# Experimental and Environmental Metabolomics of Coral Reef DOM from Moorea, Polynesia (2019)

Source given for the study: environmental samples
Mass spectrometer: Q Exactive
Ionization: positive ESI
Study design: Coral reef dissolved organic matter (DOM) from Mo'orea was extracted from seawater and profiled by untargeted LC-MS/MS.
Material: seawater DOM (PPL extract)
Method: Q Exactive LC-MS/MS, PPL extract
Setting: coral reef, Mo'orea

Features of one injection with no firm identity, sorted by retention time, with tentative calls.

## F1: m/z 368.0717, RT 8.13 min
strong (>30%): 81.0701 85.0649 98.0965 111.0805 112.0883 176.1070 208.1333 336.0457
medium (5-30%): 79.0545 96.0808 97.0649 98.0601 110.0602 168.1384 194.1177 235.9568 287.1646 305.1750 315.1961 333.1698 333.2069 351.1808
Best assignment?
Precursor loses CH4O to 336.0457. Fragments with one fitting formula: 111.0805 C7H11O+, 110.0602 C6H8NO+, 98.0965 C6H12N+, 98.0601 C5H8NO+, 97.0649 C6H9O+, 96.0808 C6H10N+, 85.0649 C5H9O+, 81.0701 C6H9+, 79.0545 C6H7+.

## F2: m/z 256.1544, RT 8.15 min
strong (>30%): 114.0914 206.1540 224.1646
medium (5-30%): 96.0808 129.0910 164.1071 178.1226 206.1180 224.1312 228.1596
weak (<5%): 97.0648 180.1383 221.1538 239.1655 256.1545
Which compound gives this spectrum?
The ion is C13H22NO4+.

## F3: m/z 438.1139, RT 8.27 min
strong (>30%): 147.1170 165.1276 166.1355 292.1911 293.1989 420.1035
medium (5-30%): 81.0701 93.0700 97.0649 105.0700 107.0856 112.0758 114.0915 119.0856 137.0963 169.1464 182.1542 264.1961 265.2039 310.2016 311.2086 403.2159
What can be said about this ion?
Precursor loses H2O to 420.1035. Fragments with one fitting formula: 165.1276 C11H17O+, 147.1170 C11H15+, 137.0963 C9H13O+, 119.0856 C9H11+, 114.0915 C6H12NO+, 112.0758 C6H10NO+, 107.0856 C8H11+, 105.0700 C8H9+, 97.0649 C6H9O+, 93.0700 C7H9+, 81.0701 C6H9+.

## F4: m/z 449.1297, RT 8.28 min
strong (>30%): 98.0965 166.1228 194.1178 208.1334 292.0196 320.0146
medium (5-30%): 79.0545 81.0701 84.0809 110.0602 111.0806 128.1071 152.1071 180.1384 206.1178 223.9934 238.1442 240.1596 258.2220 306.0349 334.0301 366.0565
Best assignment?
Formula candidates: C22H26ClN2O4S+ (100% of fragment height). Fragments with one fitting formula: 166.1228 C10H16NO+, 152.1071 C9H14NO+, 128.1071 C7H14NO+, 111.0806 C7H11O+, 110.0602 C6H8NO+, 98.0965 C6H12N+, 84.0809 C5H10N+, 81.0701 C6H9+, 79.0545 C6H7+. Commonly read as 84.0809 (lysine or pipecolate immonium), though other structures fit.

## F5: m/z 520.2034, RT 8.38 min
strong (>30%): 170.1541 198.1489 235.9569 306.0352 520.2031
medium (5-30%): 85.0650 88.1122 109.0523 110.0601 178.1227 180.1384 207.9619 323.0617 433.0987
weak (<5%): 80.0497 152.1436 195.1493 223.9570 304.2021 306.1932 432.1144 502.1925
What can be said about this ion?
Formula candidates: C26H35ClN3O4S+ (100% of fragment height). Fragments with one fitting formula: 170.1541 C10H20NO+, 110.0601 C6H8NO+, 88.1122 C5H14N+, 85.0650 C5H9O+.

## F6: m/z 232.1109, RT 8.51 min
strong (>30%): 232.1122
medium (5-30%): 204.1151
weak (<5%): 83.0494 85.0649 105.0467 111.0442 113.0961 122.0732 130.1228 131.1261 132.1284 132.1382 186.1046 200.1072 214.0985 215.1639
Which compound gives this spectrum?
Precursor loses CO to 204.1151. Fragments with one fitting formula: 132.1382 C7H18NO+.

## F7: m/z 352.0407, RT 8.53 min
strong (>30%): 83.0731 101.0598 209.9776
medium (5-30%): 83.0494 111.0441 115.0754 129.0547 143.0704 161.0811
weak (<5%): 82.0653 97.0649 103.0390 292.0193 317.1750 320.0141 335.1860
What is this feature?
Formula candidates: C16H15ClNO4S+ (86% of fragment height). Fragments with one fitting formula: 143.0704 C7H11O3+, 129.0547 C6H9O3+, 115.0754 C6H11O2+, 111.0441 C6H7O2+, 101.0598 C5H9O2+, 83.0494 C5H7O+.

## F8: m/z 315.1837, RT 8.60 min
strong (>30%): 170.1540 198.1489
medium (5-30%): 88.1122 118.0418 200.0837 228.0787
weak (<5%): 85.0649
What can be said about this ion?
Fragments with one fitting formula: 170.1540 C10H20NO+, 88.1122 C5H14N+.
